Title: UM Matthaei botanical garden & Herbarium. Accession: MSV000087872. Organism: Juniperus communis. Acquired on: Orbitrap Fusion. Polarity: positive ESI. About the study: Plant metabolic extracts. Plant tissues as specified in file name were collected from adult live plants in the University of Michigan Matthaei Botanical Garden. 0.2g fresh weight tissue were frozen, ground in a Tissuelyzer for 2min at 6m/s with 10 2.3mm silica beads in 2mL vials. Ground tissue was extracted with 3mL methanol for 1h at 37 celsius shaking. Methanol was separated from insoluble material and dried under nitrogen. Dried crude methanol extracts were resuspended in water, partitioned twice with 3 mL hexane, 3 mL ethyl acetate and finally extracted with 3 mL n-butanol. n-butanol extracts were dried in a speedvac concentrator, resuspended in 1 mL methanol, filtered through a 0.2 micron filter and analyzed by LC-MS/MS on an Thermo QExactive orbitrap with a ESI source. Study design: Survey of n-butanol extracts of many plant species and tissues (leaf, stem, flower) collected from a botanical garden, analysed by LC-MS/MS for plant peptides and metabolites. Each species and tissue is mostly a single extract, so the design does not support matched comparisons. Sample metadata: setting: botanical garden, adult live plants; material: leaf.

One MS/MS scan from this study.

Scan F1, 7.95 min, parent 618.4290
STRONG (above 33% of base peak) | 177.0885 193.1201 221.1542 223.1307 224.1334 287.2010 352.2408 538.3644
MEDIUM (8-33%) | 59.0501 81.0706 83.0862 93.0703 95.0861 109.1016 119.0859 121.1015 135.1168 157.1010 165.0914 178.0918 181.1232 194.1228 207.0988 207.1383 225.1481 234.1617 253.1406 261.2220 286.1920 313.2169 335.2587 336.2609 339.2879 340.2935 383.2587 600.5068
Low-mass fragments fit 157.1010 C12H13+, 135.1168 C10H15+, 121.1015 C9H13+, 119.0859 C9H11+, 109.1016 C8H13+, 95.0861 C7H11+, 93.0703 C7H9+, 83.0862 C6H11+, 81.0706 C6H9+. No confident formula. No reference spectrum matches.
